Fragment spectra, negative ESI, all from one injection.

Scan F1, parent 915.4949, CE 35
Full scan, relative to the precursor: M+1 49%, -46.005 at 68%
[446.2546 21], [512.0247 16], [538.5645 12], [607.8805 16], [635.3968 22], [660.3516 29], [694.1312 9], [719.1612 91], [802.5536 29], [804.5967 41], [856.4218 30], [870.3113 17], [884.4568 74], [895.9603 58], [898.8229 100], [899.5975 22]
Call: Tentative composition C46H75O18-. Another ion of the same compound would help confirm this. Some main peaks are unassigned, so the spectrum may be mixed. Retention time: 5449 s.

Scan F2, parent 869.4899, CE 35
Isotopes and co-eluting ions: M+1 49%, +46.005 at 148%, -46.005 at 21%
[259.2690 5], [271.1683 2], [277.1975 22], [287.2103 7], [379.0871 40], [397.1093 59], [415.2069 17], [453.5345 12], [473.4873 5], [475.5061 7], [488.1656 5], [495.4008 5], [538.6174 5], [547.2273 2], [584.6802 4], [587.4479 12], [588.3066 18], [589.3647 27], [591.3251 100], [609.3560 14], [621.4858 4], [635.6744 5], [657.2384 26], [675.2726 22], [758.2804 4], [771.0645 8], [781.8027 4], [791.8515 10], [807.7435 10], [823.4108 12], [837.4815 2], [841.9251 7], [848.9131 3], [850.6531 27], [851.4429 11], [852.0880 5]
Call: Tentative composition C45H73O16-. A better scan would help confirm this. (p = 0.78). Retention time: 5450 s.
Peak formulas, by exact mass: 657.2384 C30H41O16-; 591.3251 C25H51O15-; 415.2069 C31H27O-; 397.1093 C25H17O5-; 379.0871 C14H19O12-; 277.1975 C21H25-

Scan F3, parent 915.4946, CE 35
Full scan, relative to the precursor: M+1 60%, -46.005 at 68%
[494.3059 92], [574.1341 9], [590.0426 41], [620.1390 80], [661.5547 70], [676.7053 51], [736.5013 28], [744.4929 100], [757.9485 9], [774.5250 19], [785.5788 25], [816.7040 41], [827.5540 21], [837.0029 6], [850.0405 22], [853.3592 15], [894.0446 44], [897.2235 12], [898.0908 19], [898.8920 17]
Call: Tentative composition C46H75O18-. Another ion of the same compound would help confirm this. Some main peaks are unassigned, so the spectrum may be mixed. Retention time: 5451 s.

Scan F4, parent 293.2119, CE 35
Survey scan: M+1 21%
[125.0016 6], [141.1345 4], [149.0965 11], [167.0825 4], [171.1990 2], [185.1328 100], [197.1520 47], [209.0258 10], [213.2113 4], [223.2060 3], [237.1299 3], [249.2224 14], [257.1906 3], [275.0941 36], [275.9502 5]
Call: The ion is C18H29O3-. A better scan would help confirm this. Some main peaks are unassigned, so the spectrum may be mixed. Retention time: 5451 s.

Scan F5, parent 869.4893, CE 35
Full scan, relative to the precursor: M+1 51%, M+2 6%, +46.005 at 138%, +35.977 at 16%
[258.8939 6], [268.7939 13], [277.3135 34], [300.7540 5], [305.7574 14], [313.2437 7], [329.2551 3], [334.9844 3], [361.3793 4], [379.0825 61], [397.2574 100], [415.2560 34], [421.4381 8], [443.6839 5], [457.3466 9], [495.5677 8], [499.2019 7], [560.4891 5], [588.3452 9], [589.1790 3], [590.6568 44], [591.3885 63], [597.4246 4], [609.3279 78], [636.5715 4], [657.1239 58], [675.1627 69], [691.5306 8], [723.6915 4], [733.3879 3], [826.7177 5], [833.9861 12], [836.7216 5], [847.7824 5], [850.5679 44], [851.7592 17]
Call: Tentative composition C45H73O16-. Retention time: 5453 s.

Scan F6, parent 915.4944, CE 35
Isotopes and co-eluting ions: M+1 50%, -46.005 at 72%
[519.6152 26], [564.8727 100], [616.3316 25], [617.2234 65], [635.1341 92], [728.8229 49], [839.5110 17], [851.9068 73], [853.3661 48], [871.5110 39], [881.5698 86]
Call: Tentative composition C46H75O18-. Another ion of the same compound would help confirm this. Some main peaks are unassigned, so the spectrum may be mixed. Retention time: 5454 s.

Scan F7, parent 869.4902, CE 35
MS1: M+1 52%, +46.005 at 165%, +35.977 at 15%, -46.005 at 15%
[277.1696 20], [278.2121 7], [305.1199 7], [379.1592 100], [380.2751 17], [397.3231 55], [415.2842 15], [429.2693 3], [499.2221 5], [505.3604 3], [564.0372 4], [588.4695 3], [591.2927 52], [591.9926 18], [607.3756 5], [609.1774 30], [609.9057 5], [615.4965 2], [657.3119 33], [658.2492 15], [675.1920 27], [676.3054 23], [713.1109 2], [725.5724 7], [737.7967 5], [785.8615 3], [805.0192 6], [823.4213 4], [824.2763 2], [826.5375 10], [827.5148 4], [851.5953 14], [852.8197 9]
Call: Tentative composition C45H73O16-. A better scan would help confirm this. Retention time: 5455 s.

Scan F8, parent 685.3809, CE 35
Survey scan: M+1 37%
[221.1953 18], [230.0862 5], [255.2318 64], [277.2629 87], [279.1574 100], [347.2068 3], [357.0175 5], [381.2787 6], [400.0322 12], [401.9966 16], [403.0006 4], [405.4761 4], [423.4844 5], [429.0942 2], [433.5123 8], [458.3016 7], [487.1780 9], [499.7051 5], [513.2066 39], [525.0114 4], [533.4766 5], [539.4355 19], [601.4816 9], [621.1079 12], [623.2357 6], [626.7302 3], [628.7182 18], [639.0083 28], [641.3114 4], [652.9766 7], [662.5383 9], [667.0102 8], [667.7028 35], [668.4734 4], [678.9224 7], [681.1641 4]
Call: Tentative composition C35H57O13-. Some main peaks are unassigned, so the spectrum may be mixed. Retention time: 5457 s.

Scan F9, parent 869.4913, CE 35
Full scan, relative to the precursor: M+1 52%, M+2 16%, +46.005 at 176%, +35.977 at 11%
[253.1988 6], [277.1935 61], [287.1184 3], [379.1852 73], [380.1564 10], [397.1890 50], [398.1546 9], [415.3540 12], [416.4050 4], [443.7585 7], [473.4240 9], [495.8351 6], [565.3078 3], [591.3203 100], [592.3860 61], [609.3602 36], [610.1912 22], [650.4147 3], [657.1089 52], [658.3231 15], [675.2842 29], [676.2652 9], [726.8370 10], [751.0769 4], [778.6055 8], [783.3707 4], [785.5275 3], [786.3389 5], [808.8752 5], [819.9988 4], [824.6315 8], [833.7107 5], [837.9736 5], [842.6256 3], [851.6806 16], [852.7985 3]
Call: Tentative composition C45H73O16-. A better scan would help confirm this. Retention time: 5459 s.

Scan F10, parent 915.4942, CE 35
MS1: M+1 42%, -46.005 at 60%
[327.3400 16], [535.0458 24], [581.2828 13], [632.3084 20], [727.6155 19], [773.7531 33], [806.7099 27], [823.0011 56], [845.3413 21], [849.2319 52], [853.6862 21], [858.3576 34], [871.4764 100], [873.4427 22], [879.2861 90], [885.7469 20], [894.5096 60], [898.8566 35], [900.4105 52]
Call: Tentative composition C46H75O18-. Another ion of the same compound would help confirm this. Some main peaks are unassigned, so the spectrum may be mixed. Retention time: 5462 s.

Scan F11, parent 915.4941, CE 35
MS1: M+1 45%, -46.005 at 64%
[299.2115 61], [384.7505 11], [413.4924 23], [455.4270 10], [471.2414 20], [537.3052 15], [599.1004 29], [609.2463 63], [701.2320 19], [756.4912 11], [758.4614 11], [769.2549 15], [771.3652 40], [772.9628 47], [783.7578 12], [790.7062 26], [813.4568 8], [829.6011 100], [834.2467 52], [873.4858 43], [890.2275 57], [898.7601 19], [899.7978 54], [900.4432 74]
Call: Tentative composition C46H75O18-. Another ion of the same compound would help confirm this. Some main peaks are unassigned, so the spectrum may be mixed. Retention time: 5464 s.

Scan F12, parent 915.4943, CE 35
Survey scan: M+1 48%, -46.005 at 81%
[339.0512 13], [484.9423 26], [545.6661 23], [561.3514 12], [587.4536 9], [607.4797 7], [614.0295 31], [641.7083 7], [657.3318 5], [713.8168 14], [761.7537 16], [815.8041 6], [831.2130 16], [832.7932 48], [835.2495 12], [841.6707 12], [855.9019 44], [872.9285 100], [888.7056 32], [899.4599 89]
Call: Tentative composition C46H75O18-. Another ion of the same compound would help confirm this. Some main peaks are unassigned, so the spectrum may be mixed. Retention time: 5467 s.

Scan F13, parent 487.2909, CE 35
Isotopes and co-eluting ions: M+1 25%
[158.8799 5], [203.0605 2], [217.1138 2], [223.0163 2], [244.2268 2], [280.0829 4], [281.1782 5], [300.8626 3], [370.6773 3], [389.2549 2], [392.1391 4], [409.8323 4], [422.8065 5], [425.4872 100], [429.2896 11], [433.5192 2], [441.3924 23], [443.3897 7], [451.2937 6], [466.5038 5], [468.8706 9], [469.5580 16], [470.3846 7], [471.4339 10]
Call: Tentative composition C25H43O9-. Some main peaks are unassigned, so the spectrum may be mixed. Retention time: 5474 s.

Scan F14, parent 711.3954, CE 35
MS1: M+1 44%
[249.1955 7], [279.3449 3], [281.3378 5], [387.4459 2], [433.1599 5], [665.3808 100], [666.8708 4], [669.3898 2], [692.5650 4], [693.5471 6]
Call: Tentative composition C37H59O13-. A better scan would help confirm this. Retention time: 5491 s.

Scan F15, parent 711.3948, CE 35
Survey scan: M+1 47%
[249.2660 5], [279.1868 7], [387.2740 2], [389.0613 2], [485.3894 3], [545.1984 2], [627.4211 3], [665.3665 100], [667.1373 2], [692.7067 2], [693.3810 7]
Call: Tentative composition C37H59O13-. A better scan would help confirm this. Some main peaks are unassigned, so the spectrum may be mixed. Retention time: 5493 s.

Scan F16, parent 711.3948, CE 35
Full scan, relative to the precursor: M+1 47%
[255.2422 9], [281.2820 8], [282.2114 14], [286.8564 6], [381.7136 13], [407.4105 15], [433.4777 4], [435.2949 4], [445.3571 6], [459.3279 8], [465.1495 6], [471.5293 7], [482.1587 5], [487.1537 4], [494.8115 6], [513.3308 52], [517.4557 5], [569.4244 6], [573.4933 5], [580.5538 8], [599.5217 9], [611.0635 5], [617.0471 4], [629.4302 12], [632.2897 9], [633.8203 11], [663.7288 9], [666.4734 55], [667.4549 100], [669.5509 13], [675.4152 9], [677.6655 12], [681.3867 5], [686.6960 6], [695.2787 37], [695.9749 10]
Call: Tentative composition C37H59O13-. A better scan would help confirm this. Some main peaks are unassigned, so the spectrum may be mixed. Retention time: 5494 s.

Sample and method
Listed for the study as a whole: Petroselinum crispum, blank sample
MS platform: LTQ-FT (Thermo Fisher Scientific)
Run details: treatment: cultivation shelf grown, 15N labeled; organism: Petroselinum crispum; tissue: shoot
Title: LC-MS analysis of parsley
